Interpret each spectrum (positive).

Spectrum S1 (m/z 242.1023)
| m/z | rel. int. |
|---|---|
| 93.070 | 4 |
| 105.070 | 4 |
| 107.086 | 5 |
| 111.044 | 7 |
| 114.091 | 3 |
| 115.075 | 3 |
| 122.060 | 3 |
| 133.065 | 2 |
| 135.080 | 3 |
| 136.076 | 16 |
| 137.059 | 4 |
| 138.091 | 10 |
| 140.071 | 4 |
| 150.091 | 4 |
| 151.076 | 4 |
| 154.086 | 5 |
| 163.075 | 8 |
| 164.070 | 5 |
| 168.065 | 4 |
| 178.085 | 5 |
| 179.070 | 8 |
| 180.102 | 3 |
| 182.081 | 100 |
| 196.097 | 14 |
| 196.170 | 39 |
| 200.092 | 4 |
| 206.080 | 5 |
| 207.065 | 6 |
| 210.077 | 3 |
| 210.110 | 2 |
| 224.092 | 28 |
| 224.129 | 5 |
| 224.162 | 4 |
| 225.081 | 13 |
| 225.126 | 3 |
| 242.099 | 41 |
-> C11H16NO5+; most likely C11H15NO5 as [M+H]+. No structure assigned. Estimated probability 0.89. Observed at 200 s.
Peak formulas, by exact mass: 224.092 C11H14NO4+; 207.065 C11H11O4+; 196.097 C10H14NO3+; 182.081 C9H12NO3+; 179.070 C10H11O3+; 164.070 C9H10NO2+; 163.075 C10H11O2+; 154.086 C8H12NO2+; 138.091 C8H12NO+; 136.076 C8H10NO+; 111.044 C6H7O2+; 107.086 C8H11+; 105.070 C8H9+; 93.070 C7H9+

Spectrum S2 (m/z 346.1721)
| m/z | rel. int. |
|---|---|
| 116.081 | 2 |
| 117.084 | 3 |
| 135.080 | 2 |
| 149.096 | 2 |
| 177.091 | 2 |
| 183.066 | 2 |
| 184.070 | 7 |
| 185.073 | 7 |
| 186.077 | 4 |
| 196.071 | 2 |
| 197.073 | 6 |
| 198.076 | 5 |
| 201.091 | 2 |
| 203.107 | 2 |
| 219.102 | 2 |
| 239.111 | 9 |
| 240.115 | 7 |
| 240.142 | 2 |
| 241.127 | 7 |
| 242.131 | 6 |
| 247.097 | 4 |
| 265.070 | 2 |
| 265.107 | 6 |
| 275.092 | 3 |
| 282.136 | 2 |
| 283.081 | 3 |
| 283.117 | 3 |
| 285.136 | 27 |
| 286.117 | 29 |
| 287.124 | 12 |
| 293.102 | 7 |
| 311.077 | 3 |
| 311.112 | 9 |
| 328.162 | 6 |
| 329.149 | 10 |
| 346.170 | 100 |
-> Neutral losses: H2O to 328.162. Low-mass fragments fit 149.096 C10H13O+, 135.080 C9H11O+. Observed at 176 s.

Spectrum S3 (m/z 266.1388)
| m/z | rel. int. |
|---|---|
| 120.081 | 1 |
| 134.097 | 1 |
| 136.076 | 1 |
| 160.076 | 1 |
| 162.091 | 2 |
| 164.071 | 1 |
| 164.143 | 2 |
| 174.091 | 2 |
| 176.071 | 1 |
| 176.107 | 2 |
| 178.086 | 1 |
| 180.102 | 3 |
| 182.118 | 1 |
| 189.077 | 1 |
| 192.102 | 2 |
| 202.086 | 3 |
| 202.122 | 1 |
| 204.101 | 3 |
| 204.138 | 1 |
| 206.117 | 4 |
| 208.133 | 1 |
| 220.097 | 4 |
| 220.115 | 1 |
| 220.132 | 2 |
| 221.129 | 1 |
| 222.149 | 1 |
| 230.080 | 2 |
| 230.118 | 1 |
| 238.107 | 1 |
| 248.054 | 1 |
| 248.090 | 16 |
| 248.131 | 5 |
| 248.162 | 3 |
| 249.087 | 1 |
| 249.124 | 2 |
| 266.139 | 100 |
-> Composition C14H20NO4+; not identified further. Observed at 91 s.

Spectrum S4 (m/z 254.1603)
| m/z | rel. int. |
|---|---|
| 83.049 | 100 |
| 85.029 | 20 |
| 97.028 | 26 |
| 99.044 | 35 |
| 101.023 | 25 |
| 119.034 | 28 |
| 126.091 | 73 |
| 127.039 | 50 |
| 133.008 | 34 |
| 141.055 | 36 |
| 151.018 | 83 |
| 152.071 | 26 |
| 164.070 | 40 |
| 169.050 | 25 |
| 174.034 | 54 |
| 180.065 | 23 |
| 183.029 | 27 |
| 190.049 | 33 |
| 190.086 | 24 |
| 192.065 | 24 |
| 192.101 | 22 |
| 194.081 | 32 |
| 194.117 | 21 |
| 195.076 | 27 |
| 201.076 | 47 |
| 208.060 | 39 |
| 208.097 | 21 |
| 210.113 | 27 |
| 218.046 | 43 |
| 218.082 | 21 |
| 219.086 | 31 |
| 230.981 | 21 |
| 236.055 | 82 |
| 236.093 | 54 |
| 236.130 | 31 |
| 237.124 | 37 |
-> Unassigned. Observed at 53 s.

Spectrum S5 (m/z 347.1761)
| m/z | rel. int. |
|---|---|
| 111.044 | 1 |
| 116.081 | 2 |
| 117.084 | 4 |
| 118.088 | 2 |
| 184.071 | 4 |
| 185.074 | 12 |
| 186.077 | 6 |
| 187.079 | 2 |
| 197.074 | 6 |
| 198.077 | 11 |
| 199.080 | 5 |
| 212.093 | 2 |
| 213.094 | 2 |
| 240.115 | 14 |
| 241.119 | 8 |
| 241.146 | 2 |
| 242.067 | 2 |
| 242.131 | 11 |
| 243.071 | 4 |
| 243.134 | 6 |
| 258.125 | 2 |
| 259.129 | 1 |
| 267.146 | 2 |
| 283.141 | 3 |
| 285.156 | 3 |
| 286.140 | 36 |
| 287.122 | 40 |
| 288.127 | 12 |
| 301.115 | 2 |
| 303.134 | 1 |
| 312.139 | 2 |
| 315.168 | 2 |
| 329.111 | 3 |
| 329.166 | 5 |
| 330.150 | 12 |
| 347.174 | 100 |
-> Neutral losses: NH3 to 330.150, H2O to 329.166. Observed at 176 s.

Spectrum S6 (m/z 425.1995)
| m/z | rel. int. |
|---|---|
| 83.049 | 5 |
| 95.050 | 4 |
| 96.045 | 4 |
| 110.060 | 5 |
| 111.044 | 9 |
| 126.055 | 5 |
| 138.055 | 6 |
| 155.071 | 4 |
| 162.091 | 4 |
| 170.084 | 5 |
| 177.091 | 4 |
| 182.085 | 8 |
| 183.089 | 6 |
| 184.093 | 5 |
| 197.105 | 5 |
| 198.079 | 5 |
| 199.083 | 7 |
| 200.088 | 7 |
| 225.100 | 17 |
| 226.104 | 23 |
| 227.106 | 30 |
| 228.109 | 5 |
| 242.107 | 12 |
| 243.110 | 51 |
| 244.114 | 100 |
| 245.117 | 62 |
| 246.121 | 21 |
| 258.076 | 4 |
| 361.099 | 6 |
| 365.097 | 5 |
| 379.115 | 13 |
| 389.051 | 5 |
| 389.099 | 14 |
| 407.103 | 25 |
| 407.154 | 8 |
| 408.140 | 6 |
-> Low-mass fragments fit 138.055 C7H8NO2+, 126.055 C6H8NO2+, 111.044 C6H7O2+, 83.049 C5H7O+. Observed at 58 s.

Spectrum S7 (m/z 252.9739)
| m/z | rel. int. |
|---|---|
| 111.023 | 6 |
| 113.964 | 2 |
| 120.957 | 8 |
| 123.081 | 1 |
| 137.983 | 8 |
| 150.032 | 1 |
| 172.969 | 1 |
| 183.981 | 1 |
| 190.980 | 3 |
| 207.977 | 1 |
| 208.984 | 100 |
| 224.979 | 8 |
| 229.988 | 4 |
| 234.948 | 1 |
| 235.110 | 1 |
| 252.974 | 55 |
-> Likely inorganic or metal-containing ion. Estimated probability 0.80. Observed at 49 s.

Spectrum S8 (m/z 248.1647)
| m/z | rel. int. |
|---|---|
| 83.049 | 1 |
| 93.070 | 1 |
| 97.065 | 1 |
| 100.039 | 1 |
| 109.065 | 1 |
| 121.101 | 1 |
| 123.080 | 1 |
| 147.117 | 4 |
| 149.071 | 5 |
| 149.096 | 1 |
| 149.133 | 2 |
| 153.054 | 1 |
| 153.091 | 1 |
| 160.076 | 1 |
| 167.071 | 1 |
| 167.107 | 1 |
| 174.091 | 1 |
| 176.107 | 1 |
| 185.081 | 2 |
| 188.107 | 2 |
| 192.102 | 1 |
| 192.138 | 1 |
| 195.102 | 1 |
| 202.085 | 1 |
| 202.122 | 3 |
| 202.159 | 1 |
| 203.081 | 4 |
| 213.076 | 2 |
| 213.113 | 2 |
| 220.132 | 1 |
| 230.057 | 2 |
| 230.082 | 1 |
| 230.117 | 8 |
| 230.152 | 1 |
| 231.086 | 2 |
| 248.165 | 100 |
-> Tentative composition C15H22NO2+. This ion alone may not settle the call. Observed at 214 s.

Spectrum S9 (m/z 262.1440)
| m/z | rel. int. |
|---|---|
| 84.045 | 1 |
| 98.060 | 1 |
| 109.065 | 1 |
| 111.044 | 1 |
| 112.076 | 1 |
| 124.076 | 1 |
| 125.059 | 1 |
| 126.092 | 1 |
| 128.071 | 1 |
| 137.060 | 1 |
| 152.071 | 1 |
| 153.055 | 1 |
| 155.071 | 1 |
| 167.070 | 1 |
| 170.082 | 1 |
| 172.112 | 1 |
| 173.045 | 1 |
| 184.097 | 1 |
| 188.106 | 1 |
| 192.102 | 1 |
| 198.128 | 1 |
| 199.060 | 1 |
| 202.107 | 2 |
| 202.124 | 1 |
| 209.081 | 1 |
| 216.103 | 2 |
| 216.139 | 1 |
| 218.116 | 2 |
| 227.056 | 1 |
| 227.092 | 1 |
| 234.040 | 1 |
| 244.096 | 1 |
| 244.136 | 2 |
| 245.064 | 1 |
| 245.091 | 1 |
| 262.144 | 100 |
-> C15H20NO3+; most likely C15H19NO3 as [M+H]+. No structure assigned. Estimated probability 0.77. Observed at 87 s.
Peak formulas, by exact mass: 262.144 C15H20NO3+ (precursor); 216.139 C14H18NO+; 202.124 C13H16NO+; 198.128 C14H16N+; 192.102 C11H14NO2+; 188.106 C12H14NO+; 184.097 C9H14NO3+; 172.112 C12H14N+; 170.082 C8H12NO3+; 167.070 C9H11O3+; 155.071 C8H11O3+; 153.055 C8H9O3+; 152.071 C8H10NO2+; 137.060 C8H9O2+; 128.071 C6H10NO2+; 126.092 C7H12NO+; 125.059 C7H9O2+; 124.076 C7H10NO+; 112.076 C6H10NO+; 111.044 C6H7O2+; 109.065 C7H9O+; 98.060 C5H8NO+; 84.045 C4H6NO+

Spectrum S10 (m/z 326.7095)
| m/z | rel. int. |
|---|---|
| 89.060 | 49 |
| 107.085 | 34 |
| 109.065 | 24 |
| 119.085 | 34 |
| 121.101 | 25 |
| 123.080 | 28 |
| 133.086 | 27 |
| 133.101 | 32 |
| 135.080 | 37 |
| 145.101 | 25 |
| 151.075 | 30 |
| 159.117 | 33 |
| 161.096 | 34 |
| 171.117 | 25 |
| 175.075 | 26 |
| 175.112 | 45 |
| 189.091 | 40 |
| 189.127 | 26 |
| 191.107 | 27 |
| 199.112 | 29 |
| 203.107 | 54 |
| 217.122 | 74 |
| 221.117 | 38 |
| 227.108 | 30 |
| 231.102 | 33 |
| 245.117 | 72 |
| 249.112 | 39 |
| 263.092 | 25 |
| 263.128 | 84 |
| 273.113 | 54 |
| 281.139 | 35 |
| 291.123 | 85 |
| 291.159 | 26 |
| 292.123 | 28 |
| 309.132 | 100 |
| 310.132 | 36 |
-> Low-mass fragments fit 119.085 C9H11+, 109.065 C7H9O+, 107.085 C8H11+, 89.060 C4H9O2+. Often a marker: 89.060 (polyethylene glycol unit); isomers are possible. Observed at 287 s.

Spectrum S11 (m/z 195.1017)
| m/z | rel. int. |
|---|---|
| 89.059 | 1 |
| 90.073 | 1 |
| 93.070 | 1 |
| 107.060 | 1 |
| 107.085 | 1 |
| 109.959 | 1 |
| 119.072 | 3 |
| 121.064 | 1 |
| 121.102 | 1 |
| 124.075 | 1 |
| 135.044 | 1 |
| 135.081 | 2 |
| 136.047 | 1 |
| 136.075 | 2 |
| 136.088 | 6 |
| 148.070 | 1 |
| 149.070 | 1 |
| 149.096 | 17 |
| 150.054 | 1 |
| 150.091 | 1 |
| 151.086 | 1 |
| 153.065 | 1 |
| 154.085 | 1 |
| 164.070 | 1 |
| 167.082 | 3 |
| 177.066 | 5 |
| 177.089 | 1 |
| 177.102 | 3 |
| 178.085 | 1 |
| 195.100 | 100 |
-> C11H15O3+; most likely C11H14O3 as [M+H]+. No structure assigned. Estimated probability 0.82. Observed at 58 s.
Peak formulas, by exact mass: 195.100 C11H15O3+ (precursor); 149.096 C10H13O+; 136.088 C9H12O+•; 135.081 C9H11O+; 121.064 C8H9O+; 107.085 C8H11+; 93.070 C7H9+

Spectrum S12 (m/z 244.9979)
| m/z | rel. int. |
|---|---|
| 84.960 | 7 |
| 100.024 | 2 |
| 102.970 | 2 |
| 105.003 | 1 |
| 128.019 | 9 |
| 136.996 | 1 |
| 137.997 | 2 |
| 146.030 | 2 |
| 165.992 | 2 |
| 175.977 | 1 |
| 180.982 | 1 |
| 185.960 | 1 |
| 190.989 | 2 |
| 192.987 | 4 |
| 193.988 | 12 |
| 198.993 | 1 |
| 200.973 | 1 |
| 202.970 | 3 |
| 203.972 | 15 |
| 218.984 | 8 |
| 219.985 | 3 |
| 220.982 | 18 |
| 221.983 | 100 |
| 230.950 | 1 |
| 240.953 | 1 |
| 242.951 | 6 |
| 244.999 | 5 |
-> Likely inorganic or metal-containing ion. Estimated probability 0.80. Observed at 35 s.

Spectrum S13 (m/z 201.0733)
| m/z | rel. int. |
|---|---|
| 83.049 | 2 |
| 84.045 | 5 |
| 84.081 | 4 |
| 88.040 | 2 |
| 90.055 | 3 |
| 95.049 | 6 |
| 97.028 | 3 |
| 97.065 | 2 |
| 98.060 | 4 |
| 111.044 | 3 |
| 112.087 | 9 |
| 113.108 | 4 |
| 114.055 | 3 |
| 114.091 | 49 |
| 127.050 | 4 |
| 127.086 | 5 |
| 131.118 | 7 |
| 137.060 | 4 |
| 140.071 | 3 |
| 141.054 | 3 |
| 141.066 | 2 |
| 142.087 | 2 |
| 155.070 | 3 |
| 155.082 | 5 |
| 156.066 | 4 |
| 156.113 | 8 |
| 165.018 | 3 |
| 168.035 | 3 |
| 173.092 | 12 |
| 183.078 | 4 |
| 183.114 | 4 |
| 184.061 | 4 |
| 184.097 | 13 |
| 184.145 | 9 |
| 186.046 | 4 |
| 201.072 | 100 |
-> Tentative composition C7H14NaO5+. The call may need more than this one scan. Observed at 60 s.

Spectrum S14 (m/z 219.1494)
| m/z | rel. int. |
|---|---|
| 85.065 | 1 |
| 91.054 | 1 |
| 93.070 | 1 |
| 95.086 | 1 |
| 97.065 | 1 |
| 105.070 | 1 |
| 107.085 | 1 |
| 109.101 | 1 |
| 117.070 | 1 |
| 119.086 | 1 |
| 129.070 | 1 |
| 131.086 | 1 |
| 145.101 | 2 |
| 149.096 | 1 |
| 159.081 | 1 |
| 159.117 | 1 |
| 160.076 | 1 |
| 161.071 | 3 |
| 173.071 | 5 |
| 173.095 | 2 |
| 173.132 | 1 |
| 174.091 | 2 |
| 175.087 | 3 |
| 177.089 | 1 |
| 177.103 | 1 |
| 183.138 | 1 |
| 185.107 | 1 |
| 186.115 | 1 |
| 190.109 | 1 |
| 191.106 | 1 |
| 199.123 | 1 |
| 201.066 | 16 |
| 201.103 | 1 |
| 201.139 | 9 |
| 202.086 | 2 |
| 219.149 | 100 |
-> Tentative composition C13H19N2O+. Observed at 228 s.

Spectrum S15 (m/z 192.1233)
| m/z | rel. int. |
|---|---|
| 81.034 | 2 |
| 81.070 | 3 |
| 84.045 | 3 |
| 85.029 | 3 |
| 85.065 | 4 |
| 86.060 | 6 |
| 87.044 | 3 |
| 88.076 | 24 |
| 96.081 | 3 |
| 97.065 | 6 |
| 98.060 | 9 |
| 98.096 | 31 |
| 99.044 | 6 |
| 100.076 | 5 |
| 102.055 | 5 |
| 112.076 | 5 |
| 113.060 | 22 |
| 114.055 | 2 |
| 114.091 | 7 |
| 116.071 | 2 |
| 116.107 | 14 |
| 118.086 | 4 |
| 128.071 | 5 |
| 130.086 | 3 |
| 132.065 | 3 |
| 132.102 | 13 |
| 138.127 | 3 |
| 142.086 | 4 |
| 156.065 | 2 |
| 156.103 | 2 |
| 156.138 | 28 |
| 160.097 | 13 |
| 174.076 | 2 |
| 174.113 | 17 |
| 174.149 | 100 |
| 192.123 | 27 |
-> C8H18NO4+; most likely C8H17NO4 as [M+H]+. No structure assigned. Estimated probability 0.94. Observed at 53 s.
Peak formulas, by exact mass: 192.123 C8H18NO4+ (precursor); 174.113 C8H16NO3+; 160.097 C7H14NO3+; 142.086 C7H12NO2+; 132.102 C6H14NO2+; 128.071 C6H10NO2+; 118.086 C5H12NO2+; 116.107 C6H14NO+; 114.091 C6H12NO+; 113.060 C6H9O2+; 112.076 C6H10NO+; 102.055 C4H8NO2+; 100.076 C5H10NO+; 99.044 C5H7O2+; 98.096 C6H12N+; 98.060 C5H8NO+; 97.065 C6H9O+; 88.076 C4H10NO+; 86.060 C4H8NO+; 85.065 C5H9O+

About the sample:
Source given for the study: environmental samples
Mass spectrometer: Q Exactive
Material: seawater dissolved organic matter extract
Extract: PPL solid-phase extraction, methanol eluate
Setting: dark incubation experiment
Study: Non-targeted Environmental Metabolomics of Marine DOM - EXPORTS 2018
